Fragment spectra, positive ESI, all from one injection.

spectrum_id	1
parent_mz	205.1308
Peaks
70.9698 = 67
165.1115 = 56
170.0256 = 59
178.1196 = 649 <C9H17NNaO+ loss of HCN>
179.1242 = 132
196.1324 = 64
205.1293 = 999 <C10H18N2NaO+ (precursor)>
Call: Tentative composition C10H18N2NaO+. (p = 0.84). Elutes at 2.9 min.

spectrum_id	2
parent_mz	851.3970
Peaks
437.1135 = 55
437.1926 = 999
438.1992 = 268 <C24H31NaO6+•>
439.1957 = 63
655.4060 = 48
808.0066 = 115
Call: Tentative composition C48H60NaO12+. (p = 0.79). Elutes at 3.8 min.

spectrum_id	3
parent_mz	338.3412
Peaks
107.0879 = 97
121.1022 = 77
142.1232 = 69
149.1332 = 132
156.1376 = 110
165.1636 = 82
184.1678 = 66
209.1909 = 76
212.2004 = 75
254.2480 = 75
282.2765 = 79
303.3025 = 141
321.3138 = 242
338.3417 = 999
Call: Likely the lipid FA 22:1 amide (C22H43NO, [M+H]+). Elutes at 9.4 min.

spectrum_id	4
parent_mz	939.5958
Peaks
219.1754 = 58
415.1747 = 148 <C23H27O7+>
416.1818 = 94 <C23H28O7+•>
471.2355 = 100
472.2396 = 141
527.3018 = 82
528.3105 = 117
732.4119 = 47
750.4259 = 56 <C42H63NaO10+•>
806.4972 = 46 <C48H70O10+•>
935.6450 = 76
936.6391 = 134
937.5999 = 53
939.5931 = 999 <C56H84NaO10+ (precursor)>
Call: Tentatively CC(C)(C)c1cc(CCC(=O)OCC(CO)(COC(=O)CCc2cc(C(C)(C)C)c(O)c(C(C)(C)C)c2)COC(=O)CCc2cc(C(C)(C)C)c(O)c(C(C)(C)C)c2)cc(C(C)(C)C)c1O or a related isomer (C56H84O10, [M+Na]+). This scan alone may not settle the call. (p = 0.51). Elutes at 10.1 min.
Ranked candidates for C56H84O10 [M+Na]+: CC(C)(C)c1cc(CCC(=O)OCC(CO)(COC(=O)CCc2cc(C(C)(C)C)c(O)c(C(C)(C)C)c2)COC(=O)CCc2cc(C(C)(C)C)c(O)c(C(C)(C)C)c2)cc(C(C)(C)C)c1O 31%; COCC(COC(=O)CCc1cc(C(C)C)c(O)c(C(C)(C)C)c1)(COC(=O)CCc1cc(C(C)(C)C)c(O)c(C(C)(C)C)c1)COC(=O)CCc1cc(C(C)(C)C)c(O)c(C(C)(C)C)c1 5%; not listed 64%

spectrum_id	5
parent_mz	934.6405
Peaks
219.1757 = 176
415.1745 = 999 <C23H27O7+>
416.1798 = 246
471.2366 = 654 <C27H35O7+>
472.2369 = 325 <C34H32O2+•>
527.2986 = 712 <C31H43O7+>
528.3024 = 305
563.2247 = 258
583.3627 = 287 <C35H51O7+>
619.2900 = 226
639.4220 = 180 <C39H59O7+>
749.4283 = 317
750.4324 = 224 <C44H62O10+•>
934.6393 = 712 <C56H88NO10+ (precursor)>
Call: Tentatively CC(C)(C)c1cc(CCC(=O)OCC(CO)(COC(=O)CCc2cc(C(C)(C)C)c(O)c(C(C)(C)C)c2)COC(=O)CCc2cc(C(C)(C)C)c(O)c(C(C)(C)C)c2)cc(C(C)(C)C)c1O or a related isomer (C56H84O10, [M+NH4]+). Another ion of the same compound would help confirm this. (p = 0.51). Elutes at 10.1 min.

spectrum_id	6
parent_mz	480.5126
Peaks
130.1237 = 20
184.8897 = 17
228.2030 = 20
228.2330 = 115
228.2825 = 15
242.2853 = 27
256.2639 = 189 <C16H34NO+>
257.2635 = 28
284.2946 = 23 <C18H38NO+>
285.3018 = 30
326.3459 = 12
478.3890 = 21
480.5125 = 999 <C32H66NO+ (precursor)>
Call: Tentatively N-octadecyltetradecanamide, CCCCCCCCCCCCCCCCCCNC(=O)CCCCCCCCCCCCC or a related isomer (C32H65NO, [M+H]+). This scan alone may not settle the call. (p = 0.50). Elutes at 10.6 min.
Ranked candidates for C32H65NO [M+H]+: N-hexadecylhexadecanamide, CCCCCCCCCCCCCCCCNC(=O)CCCCCCCCCCCCCCC 30%; N-octadecyltetradecanamide, CCCCCCCCCCCCCCCCCCNC(=O)CCCCCCCCCCCCC 26%; not listed 44%

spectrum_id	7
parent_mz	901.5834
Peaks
531.2392 = 173 <C33H31N4O3+>
532.2415 = 131 <C30H34N3O6+>
559.2347 = 206 <C34H31N4O4+>
560.2324 = 110
563.2657 = 498 <C34H35N4O4+>
564.2684 = 178
565.2721 = 76
591.2594 = 999 <C35H35N4O5+>
592.2632 = 490
593.2588 = 97
623.2855 = 515 <C36H39N4O6+>
624.2859 = 119
869.5620 = 75
901.5845 = 561 <C56H77N4O6+ (precursor)>
Call: Tentative composition C56H77N4O6+. This scan alone may not settle the call. (p = 0.72). Elutes at 10.8 min.
Ranked candidates for C56H76N4O6 [M+H]+: C=CC1=C(C)C2=NC1=CC1=NC(=CC3=C(C)C4=C(O)C(OC)(C(=O)OC)C(=C5NC(=C2)C(C)C5CCC(=O)OCC=C(C)CCCC(C)CCCC(C)CCCC(C)C)C4=N3)C(CC)=C1C 12%; not listed 88%

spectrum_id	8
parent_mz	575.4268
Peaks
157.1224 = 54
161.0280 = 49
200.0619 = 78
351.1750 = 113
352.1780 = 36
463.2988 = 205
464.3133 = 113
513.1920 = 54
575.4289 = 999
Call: Tentative composition C33H60NaO6+. This scan alone may not settle the call. Elutes at 11.1 min.

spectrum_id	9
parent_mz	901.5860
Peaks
531.2397 = 252 <C33H31N4O3+>
532.2488 = 266 <C35H34NO4+>
559.2318 = 399 <C34H31N4O4+>
563.2656 = 715 <C34H35N4O4+>
564.2700 = 165
565.2667 = 154 <C35H37N2O5+>
591.2607 = 999 <C35H35N4O5+>
592.2643 = 639 <C37H38NO6+>
593.2681 = 108
622.2816 = 225
623.2839 = 605 <C36H39N4O6+>
624.2914 = 330 <C36H40N4O6+•>
869.5704 = 140
901.5828 = 486 <C56H77N4O6+ (precursor)>
Call: Tentative composition C56H77N4O6+. This scan alone may not settle the call. (p = 0.73). Elutes at 11.4 min.
Ranked candidates for C56H76N4O6 [M+H]+: C=CC1=C(C)C2=NC1=CC1=NC(=CC3=C(C)C4=C(O)C(OC)(C(=O)OC)C(=C5NC(=C2)C(C)C5CCC(=O)OCC=C(C)CCCC(C)CCCC(C)CCCC(C)C)C4=N3)C(CC)=C1C 12%; not listed 88%

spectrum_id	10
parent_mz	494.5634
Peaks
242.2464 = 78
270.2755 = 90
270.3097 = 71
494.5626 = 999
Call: Tentative composition C34H72N+. This scan alone may not settle the call. Elutes at 11.7 min.

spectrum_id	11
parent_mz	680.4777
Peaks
383.1382 = 65 <C22H24O4P+>
439.2005 = 452 <C26H32O4P+>
440.2039 = 119
495.2631 = 999 <C30H40O4P+>
496.2667 = 358
497.2726 = 90
551.3268 = 282 <C34H48O4P+>
552.3321 = 79
607.3868 = 126 <C38H56O4P+ loss of C4H11N>
608.3887 = 39
609.3948 = 35
663.4516 = 871 <C42H64O4P+ loss of NH3>
664.4537 = 332
665.4576 = 108
Call: [M+NH4]+ of C42H63O4P, probably Tris(2,4-di-tert-butylphenyl)phosphate, CC(C)(C)c1ccc(OP(=O)(Oc2ccc(C(C)(C)C)cc2C(C)(C)C)Oc2ccc(C(C)(C)C)cc2C(C)(C)C)c(C(C)(C)C)c1. Class: Organic phosphoric acids and derivatives. (p = 0.84). Elutes at 11.7 min.
Ranked candidates for C42H63O4P [M+NH4]+: Tris(2,4-di-tert-butylphenyl)phosphate, CC(C)(C)c1ccc(OP(=O)(Oc2ccc(C(C)(C)C)cc2C(C)(C)C)Oc2ccc(C(C)(C)C)cc2C(C)(C)C)c(C(C)(C)C)c1 84%; not listed 16%

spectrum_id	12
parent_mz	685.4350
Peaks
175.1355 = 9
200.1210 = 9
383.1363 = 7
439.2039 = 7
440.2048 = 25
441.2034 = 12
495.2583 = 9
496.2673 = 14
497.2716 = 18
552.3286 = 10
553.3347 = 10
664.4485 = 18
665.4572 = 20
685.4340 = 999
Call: Tentative composition C42H63NaO4P+. Elutes at 11.7 min.

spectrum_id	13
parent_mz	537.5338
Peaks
189.0575 = 59
281.2928 = 272 <C18H37N2+>
282.2781 = 999 <C18H36NO+>
283.2830 = 271
284.2795 = 80
299.3043 = 157 <C18H39N2O+>
300.3005 = 48
311.3189 = 75
537.5358 = 499 <C34H69N2O2+ (precursor)>
Call: Tentatively N-[2-(hexadecanoylamino)ethyl]hexadecanamide, CCCCCCCCCCCCCCCC(=O)NCCNC(=O)CCCCCCCCCCCCCCC or a related isomer (C34H68N2O2, [M+H]+). Class: Fatty Acyls. (p = 0.68). Elutes at 12.0 min.
Ranked candidates for C34H68N2O2 [M+H]+: N-[2-(hexadecanoylamino)ethyl]hexadecanamide, CCCCCCCCCCCCCCCC(=O)NCCNC(=O)CCCCCCCCCCCCCCC 68%; not listed 32%

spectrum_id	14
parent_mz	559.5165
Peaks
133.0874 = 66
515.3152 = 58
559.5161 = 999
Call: Tentatively N-[2-(hexadecanoylamino)ethyl]hexadecanamide, CCCCCCCCCCCCCCCC(=O)NCCNC(=O)CCCCCCCCCCCCCCC or a related isomer (C34H68N2O2, [M+Na]+). Class: Fatty Acyls. Another ion of the same compound would help confirm this. (p = 0.62). Elutes at 12.0 min.

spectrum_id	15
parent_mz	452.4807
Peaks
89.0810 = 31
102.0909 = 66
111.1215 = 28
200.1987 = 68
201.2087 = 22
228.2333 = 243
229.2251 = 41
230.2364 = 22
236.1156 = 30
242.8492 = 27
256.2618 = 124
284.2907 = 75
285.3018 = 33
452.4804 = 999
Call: Composition C30H62NO+; not identified further. This scan alone may not settle the call. Elutes at 12.1 min.

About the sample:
Study organism: Alcyonacea
Instrument: maXis 4G
Preparation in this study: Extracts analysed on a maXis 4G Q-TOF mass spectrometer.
Run details: method: maXis 4G, LC-MS/MS
Data set: SIO coral
